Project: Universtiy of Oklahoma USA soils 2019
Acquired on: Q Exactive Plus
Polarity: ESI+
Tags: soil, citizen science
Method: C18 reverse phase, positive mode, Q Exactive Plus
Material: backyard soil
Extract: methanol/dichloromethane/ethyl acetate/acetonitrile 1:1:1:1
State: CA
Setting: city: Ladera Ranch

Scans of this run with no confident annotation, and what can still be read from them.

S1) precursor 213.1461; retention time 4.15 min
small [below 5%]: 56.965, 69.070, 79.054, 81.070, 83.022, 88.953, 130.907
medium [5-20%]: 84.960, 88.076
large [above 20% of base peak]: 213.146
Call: No annotation.

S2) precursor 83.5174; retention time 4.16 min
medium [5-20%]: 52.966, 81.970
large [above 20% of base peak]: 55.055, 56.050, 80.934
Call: Not annotated.

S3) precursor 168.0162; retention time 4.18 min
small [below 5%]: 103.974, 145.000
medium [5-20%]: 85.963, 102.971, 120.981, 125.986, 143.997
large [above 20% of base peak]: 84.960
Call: Reads as inorganic or metal-containing ion. (p = 0.80)
